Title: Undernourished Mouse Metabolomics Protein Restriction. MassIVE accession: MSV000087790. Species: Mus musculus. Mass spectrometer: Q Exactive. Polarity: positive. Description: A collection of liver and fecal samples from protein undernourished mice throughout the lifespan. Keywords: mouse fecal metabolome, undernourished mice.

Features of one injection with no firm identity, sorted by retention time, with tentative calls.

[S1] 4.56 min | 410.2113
strong (>30%): 251.1207 [C13H19N2OS+] 120.0807 [C8H10N+] 104.0527 [C4H10NS+]
medium (5-30%): 279.1683 279.1157 [C14H19N2O2S+] 245.1311 217.1367 [C10H21N2OS+] 206.0995 [C12H16NS+] 172.1152 [C9H18NS+] 158.0963 [C11H12N+] 132.0806 [C9H10N+] 130.0651 [C9H8N+] 105.0696 [C8H9+] 86.0963 [C5H12N+] 70.0650 [C4H8N+] 61.0107 [C2H5S+] 56.0497 [C3H6N+]
weak (<5%): 91.0541 [C7H7+]
Annotation: C20H32N3O4S+; most likely C20H31N3O4S as [M+H]+. No structure assigned. Likely class: Polypeptides. Confidence 0.99.
Ranked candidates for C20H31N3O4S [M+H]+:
- Met-Phe-Leu, CSCCC(N)C(=O)NC(Cc1ccccc1)C(=O)NC(CC(C)C)C(=O)O (0.30)
- Met-Phe-Ile, CCC(C)C(NC(=O)C(Cc1ccccc1)NC(=O)C(N)CCSC)C(=O)O (0.06)
- something else (0.64)

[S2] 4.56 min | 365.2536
strong (>30%): 293.2105 [C18H29O3+] 275.2000 [C18H27O2+] 123.0803 [C8H11O+] 109.0648 [C7H9O+] 99.0804 [C6H11O+] 95.0853 [C7H11+] 81.0698 [C6H9+] 67.0543 [C5H7+]
medium (5-30%): 311.2219 [C18H31O4+] 133.1011 [C10H13+] 119.0855 [C9H11+] 107.0855 [C8H11+] 105.0698 [C8H9+] 93.0699 [C7H9+] 91.0542 [C7H7+] 79.0541 [C6H7+] 71.0492 [C4H7O+] 57.0337 [C3H5O+]
Annotation: C18H37O7+; most likely C18H36O7 as [M+H]+. No structure assigned. Confidence 0.74.

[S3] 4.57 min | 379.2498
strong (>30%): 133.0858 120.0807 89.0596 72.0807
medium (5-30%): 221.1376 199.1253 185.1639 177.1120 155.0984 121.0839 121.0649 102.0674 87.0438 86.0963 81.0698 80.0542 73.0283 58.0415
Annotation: Small ions: 133.0858 C6H13O3+, 121.0649 C8H9O+, 120.0807 C8H10N+, 89.0596 C4H9O2+, 87.0438 C4H7O2+, 86.0963 C5H12N+, 81.0698 C6H9+, 73.0283 C3H5O2+, 72.0807 C4H10N+.

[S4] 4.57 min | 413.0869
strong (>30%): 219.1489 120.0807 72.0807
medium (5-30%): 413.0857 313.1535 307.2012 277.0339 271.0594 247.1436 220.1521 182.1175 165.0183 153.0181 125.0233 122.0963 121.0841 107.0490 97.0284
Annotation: Small ions: 125.0233 C6H5O3+, 122.0963 C8H12N+, 120.0807 C8H10N+, 107.0490 C7H7O+, 97.0284 C5H5O2+, 72.0807 C4H10N+.

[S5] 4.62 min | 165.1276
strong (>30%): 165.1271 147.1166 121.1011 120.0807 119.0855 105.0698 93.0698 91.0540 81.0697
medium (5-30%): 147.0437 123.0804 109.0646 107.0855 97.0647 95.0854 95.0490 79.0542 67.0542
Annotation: Mass differences fit H2O to 147.1166, C3H6 to 123.0804, C2H6O to 119.0855, C5H8 to 97.0647. Small ions: 147.1166 C11H15+, 123.0804 C8H11O+, 121.1011 C9H13+, 120.0807 C8H10N+, 119.0855 C9H11+, 109.0646 C7H9O+, 107.0855 C8H11+, 105.0698 C8H9+, 97.0647 C6H9O+, 95.0854 C7H11+, 95.0490 C6H7O+, 93.0698 C7H9+, 91.0540 C7H7+, 81.0697 C6H9+, 79.0542 C6H7+, 67.0542 C5H7+.

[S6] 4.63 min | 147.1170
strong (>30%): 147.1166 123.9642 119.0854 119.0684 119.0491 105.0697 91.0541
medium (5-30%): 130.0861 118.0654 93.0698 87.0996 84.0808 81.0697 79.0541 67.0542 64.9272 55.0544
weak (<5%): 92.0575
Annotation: Mass differences fit C2H4 to 119.0854, C3H6 to 105.0697, C4H8 to 91.0541, C5H8 to 79.0541. Small ions: 119.0854 C9H11+, 105.0697 C8H9+, 93.0698 C7H9+, 91.0541 C7H7+, 81.0697 C6H9+, 79.0541 C6H7+, 67.0542 C5H7+, 55.0544 C4H7+.

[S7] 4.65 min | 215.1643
strong (>30%): 179.1428 [C12H19O+] 161.1322 [C12H17+] 119.0854 [C9H11+] 95.0854 [C7H11+] 81.0698 [C6H9+]
medium (5-30%): 197.1532 [C12H21O2+] 137.1323 [C10H17+] 135.1166 [C10H15+] 133.1010 [C10H13+] 105.0698 [C8H9+] 97.0647 [C6H9O+] 93.0697 [C7H9+] 91.0540 [C7H7+] 85.0647 [C5H9O+] 83.0854 [C6H11+] 69.0698 [C5H9+] 67.0542 [C5H7+] 55.0544 [C4H7+]
Annotation: C12H23O3+; most likely C12H22O3 as [M+H]+. No structure assigned. Confidence 0.86.

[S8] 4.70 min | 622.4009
strong (>30%): 147.1014 [C7H15O3+] 133.0858 [C6H13O3+] 103.0752 [C5H11O2+] 89.0596 [C4H9O2+] 59.0493 [C3H7O+]
medium (5-30%): 622.4012 [precursor] 605.3730 [C27H57O14+] 177.1119 [C8H17O4+] 87.0440 [C4H7O2+] 86.0963 70.0651
weak (<5%): 221.1377 [C10H21O5+] 191.1264 175.0966 120.0807 117.0910 73.0647 [C4H9O+] 72.0807
Annotation: [M+NH4]+ of C27H56O14; best candidate, uncertain: COCCOCCOCCOCCOCCOCCOCCOCCOCCOCCOCCOCCOCCO. Confidence 0.65.
Ranked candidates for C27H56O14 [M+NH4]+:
- COCCOCCOCCOCCOCCOCCOCCOCCOCCOCCOCCOCCOCCO (0.65)
- something else (0.35)

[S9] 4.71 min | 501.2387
strong (>30%): 272.1275 [C16H18NO3+]
medium (5-30%): 501.2375 [precursor] 366.1692 [C22H24NO4+] 260.1275 [C15H18NO3+] 254.1176 [C16H16NO2+] 154.0862 [C8H12NO2+] 136.0756 [C8H10NO+] 120.0807 [C8H10N+] 107.0490 [C7H7O+] 86.0964 [C5H12N+]
weak (<5%): 257.1042 212.1062 200.1064 94.0651 91.0540 72.0806 70.0651 [C4H8N+]
Annotation: Ion formula probably C30H33N2O5+. Confidence 0.76.

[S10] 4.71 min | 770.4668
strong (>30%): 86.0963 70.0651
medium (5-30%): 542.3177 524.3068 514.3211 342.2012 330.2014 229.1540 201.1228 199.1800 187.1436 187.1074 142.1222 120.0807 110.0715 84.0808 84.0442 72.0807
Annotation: Small ions: 120.0807 C8H10N+, 86.0963 C5H12N+, 84.0808 C5H10N+, 84.0442 C4H6NO+, 72.0807 C4H10N+, 70.0651 C4H8N+.

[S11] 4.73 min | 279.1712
strong (>30%): 120.0807 [C8H10N+]
medium (5-30%): 279.1696 [precursor] 219.0568 201.0461 149.0232 [C8H5O3+] 86.0962 [C5H12N+]
weak (<5%): 132.1019 103.0539 [C8H7+] 93.0697
Annotation: [M+H]+ of C15H22N2O3; a weak lead is H-Ile-Phe, CCC(C)C(N)C(=O)NC(Cc1ccccc1)C(=O)O or something close to it. Likely class: Carboxylic acids and derivatives. Confidence 0.62.
Ranked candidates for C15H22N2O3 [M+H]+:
- H-Leu-Phe-OH, CC(C)CC(N)C(=O)NC(Cc1ccccc1)C(=O)O (0.12)
- H-Phe-Leu-OH, CC(C)CC(NC(=O)C(N)Cc1ccccc1)C(=O)O (0.06)
- H-Ile-Phe, CCC(C)C(N)C(=O)NC(Cc1ccccc1)C(=O)O (0.05)
- Phenylalanylisoleucine, CCC(C)C(NC(=O)C(N)Cc1ccccc1)C(=O)O (0.03)
- something else (0.74)

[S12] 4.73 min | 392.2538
strong (>30%): 233.1642 [C14H21N2O+] 120.0806 [C8H10N+] 86.0962 [C5H12N+]
medium (5-30%): 293.2105 [C18H29O3+] 261.1592 [C15H21N2O2+] 227.1752 [C12H23N2O2+] 199.1801 [C11H23N2O+]
weak (<5%): 279.1693 [C15H23N2O3+] 245.1853 116.0704 [C5H10NO2+] 103.0541 95.0488 93.0698 91.0540 81.0698 70.0651 69.0698 [C5H9+] 67.0541
Annotation: [M+H]+ of C21H33N3O4; a weak lead is Phe-Leu-Ile, CCC(C)C(NC(=O)C(CC(C)C)NC(=O)C(N)Cc1ccccc1)C(=O)O or something close to it. Likely class: Polypeptides. Confidence 0.52.

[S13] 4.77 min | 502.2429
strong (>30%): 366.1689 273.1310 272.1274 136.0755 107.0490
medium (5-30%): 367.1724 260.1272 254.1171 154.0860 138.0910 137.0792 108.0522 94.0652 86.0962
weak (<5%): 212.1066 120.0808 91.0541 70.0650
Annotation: Ion formula probably C30H33N2O5+. The selected precursor is its M+1 isotope peak. Confidence 0.60.

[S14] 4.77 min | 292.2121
strong (>30%): 239.1637 [C14H23O3+] 221.1532 [C14H21O2+] 139.0751 [C8H11O2+] 117.0544 [C5H9O3+] 111.0803 [C7H11O+] 99.0439 [C5H7O2+] 95.0854 [C7H11+] 93.0697 [C7H9+] 87.0440 [C4H7O2+] 71.0490 [C4H7O+]
medium (5-30%): 175.1478 [C13H19+] 157.0855 [C8H13O3+] 123.0804 [C8H11O+] 115.0389 [C5H7O3+] 81.0698 [C6H9+] 79.0540 [C6H7+] 69.0698 [C5H9+] 67.0543 [C5H7+]
Annotation: Tentatively the lipid FA 14:1;O3 (C14H26O5, [M+NH4]+). Confidence 0.72.

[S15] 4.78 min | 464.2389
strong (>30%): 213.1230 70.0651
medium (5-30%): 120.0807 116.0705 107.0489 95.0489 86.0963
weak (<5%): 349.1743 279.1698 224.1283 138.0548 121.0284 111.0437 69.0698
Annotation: Small ions: 120.0807 C8H10N+, 116.0705 C5H10NO2+, 107.0489 C7H7O+, 95.0489 C6H7O+, 86.0963 C5H12N+, 70.0651 C4H8N+. Tentative formulas, best first: C23H34N3O7+ (98% of fragment height).

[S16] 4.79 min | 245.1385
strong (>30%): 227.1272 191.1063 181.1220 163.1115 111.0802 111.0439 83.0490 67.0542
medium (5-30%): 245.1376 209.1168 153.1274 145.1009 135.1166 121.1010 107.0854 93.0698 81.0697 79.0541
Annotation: Mass differences fit H2O to 227.1272, 2 H2O to 209.1168, 3 H2O to 191.1063, CH2O2 + H2O to 181.1220. Small ions: 153.1274 C10H17O+, 135.1166 C10H15+, 121.1010 C9H13+, 111.0802 C7H11O+, 111.0439 C6H7O2+, 107.0854 C8H11+, 93.0698 C7H9+, 83.0490 C5H7O+, 81.0697 C6H9+, 79.0541 C6H7+, 67.0542 C5H7+.

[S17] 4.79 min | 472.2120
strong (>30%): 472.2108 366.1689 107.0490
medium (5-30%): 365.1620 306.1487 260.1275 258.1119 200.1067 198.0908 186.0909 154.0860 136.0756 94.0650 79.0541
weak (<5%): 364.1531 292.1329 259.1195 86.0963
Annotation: Tentative formulas, best first: C29H30NO5+ (100% of fragment height). If right, neutral C29H29NO5, [M+H]+. If C29H30NO5+: fragments: 366.1689 C22H24NO4+, 306.1487 C20H20NO2+, 260.1275 C15H18NO3+, 258.1119 C15H16NO3+, 200.1067 C13H14NO+, 198.0908 C13H12NO+, 186.0909 C12H12NO+, 154.0860 C8H12NO2+, 136.0756 C8H10NO+, 107.0490 C7H7O+, 94.0650 C6H8N+, 86.0963 C5H12N+, 79.0541 C6H7+.

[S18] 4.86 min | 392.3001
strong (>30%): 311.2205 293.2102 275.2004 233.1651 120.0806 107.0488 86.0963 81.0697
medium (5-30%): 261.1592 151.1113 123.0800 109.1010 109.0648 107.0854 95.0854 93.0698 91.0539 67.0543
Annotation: Tentative formulas, best first: C20H42NO6+ (91% of fragment height). If C20H42NO6+: assigned ions: 311.2205 C18H31O4+, 293.2102 C18H29O3+, 275.2004 C18H27O2+, 151.1113 C10H15O+, 123.0800 C8H11O+, 109.1010 C8H13+, 109.0648 C7H9O+, 107.0854 C8H11+, 107.0488 C7H7O+, 95.0854 C7H11+, 93.0698 C7H9+, 91.0539 C7H7+, 81.0697 C6H9+, 67.0543 C5H7+.

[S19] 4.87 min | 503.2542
strong (>30%): 272.1275 [C16H18NO3+]
medium (5-30%): 503.2528 [precursor] 366.1692 [C22H24NO4+] 260.1278 [C15H18NO3+] 254.1171 [C16H16NO2+] 154.0862 [C8H12NO2+] 138.0912 [C8H12NO+] 107.0490 [C7H7O+]
weak (<5%): 397.2119 257.1039 212.1068 200.1069 120.0805 94.0649
Annotation: Ion formula probably C30H35N2O5+. Confidence 0.64.

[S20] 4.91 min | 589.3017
strong (>30%): 589.3008 [precursor] 343.1645 [C19H23N2O4+]
medium (5-30%): 225.1378 [C15H17N2+] 211.1224 [C14H15N2+] 164.0703 [C9H10NO2+] 136.0756 [C8H10NO+] 123.0441 [C7H7O2+] 86.0963 [C5H12N+] 70.0651 [C4H8N+]
weak (<5%): 466.2341 465.2251 464.2178 269.1284 [C16H17N2O2+] 210.1157 180.1017 [C10H14NO2+] 162.0912 120.0810 [C8H10N+] 84.0807
Annotation: [M+H]+ of C33H40N4O6; best candidate, uncertain: C=CC1=C(C)C(CC2=NC(=Cc3[nH]c(CC4NC(=O)C(C)=C4CC)c(C)c3CCC(=O)O)C(CCC(=O)O)=C2C)NC1=O. Confidence 0.62.
Ranked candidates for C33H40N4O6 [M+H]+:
- C=CC1=C(C)C(CC2=NC(=Cc3[nH]c(CC4NC(=O)C(C)=C4CC)c(C)c3CCC(=O)O)C(CCC(=O)O)=C2C)NC1=O (0.62)
- something else (0.38)

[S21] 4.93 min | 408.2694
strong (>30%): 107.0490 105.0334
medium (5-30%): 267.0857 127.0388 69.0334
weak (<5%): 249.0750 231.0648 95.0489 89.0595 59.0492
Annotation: Small ions: 127.0388 C6H7O3+, 107.0490 C7H7O+, 69.0334 C4H5O+.

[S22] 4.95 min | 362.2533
strong (>30%): 309.2054 [C18H29O4+] 291.1947 [C18H27O3+] 95.0854 [C7H11+] 93.0697 [C7H9+] 91.0541 [C7H7+] 81.0698 [C6H9+] 79.0541 [C6H7+] 67.0542 [C5H7+]
medium (5-30%): 273.1841 [C18H25O2+] 173.1172 [C9H17O3+] 137.0960 [C9H13O+] 123.0803 [C8H11O+] 121.1010 [C9H13+] 109.1011 [C8H13+] 109.0646 [C7H9O+] 107.0854 [C8H11+] 69.0698 [C5H9+] 55.0544 [C4H7+]
Annotation: [M+NH4]+ of C18H32O6; a weak lead is delta14-9-PhytoF, CCC(O)C=CC(O)C1CC(O)C(CCCCCCCC(=O)O)O1 or something close to it. Confidence 0.53.
Ranked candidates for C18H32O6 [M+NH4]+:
- delta14-10-PhytoF, CCC(O)C=CC1OC(C(O)CCCCCCCC(=O)O)CC1O (0.12)
- delta14-9-PhytoF, CCC(O)C=CC(O)C1CC(O)C(CCCCCCCC(=O)O)O1 (0.06)
- FA 18:2+4O, CCC(O)C1CC(O)C(C=CC(O)CCCCCCCC(=O)O)O1 (0.06)
- delta10-13-PhytoF, CCC1OC(C(O)C=CC(O)CCCCCCCC(=O)O)CC1O (0.05)
- something else (0.71)

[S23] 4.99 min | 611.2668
strong (>30%): 514.2827 [C26H44NO7S+] 478.2610 460.2490 [C23H40O7S+•] 335.2368 126.0218 [C2H8NO3S+]
medium (5-30%): 531.3096 [C26H47N2O7S+] 496.2710 317.2256 253.1567 [C10H25N2O3S+] 235.1479 227.1431 [C16H19O+] 209.1324 208.0638 [C7H14NO4S+] 199.1483 [C15H19+] 183.1164 [C14H15+] 157.1009 [C12H13+] 86.0962 [C5H12N+] 70.0650 [C4H8N+]
Annotation: C26H47N2O10S2+; most likely C26H43NO10S2 as [M+NH4]+. No structure assigned. Confidence 0.83.
Ranked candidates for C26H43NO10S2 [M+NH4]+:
- CC(CCC(=O)NCCS(=O)(=O)O)C1CCC2C3C(=O)CC4CC(OS(=O)(=O)O)CCC4(C)C3CC(O)C12C (in silico) (0.06)
- CC(CCC(=O)NCCS(=O)(=O)O)C1CCC2C3C(OS(=O)(=O)O)CC4CC(=O)CCC4(C)C3CC(O)C12C (in silico) (0.04)
- something else (0.90)

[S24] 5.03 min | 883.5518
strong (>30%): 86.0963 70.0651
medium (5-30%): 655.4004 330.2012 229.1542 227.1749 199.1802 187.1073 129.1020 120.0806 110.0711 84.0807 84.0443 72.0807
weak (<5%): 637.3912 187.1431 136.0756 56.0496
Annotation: Small ions: 129.1020 C6H13N2O+, 120.0806 C8H10N+, 110.0711 C5H8N3+, 86.0963 C5H12N+, 84.0807 C5H10N+, 84.0443 C4H6NO+, 72.0807 C4H10N+, 70.0651 C4H8N+.

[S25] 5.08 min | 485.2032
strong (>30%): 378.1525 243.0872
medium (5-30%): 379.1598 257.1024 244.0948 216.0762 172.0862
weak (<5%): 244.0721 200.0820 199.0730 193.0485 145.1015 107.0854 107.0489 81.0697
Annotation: Small ions: 172.0862 C10H10N3+. Tentative formulas, best first: C24H29N4O7+ (93% of fragment height).
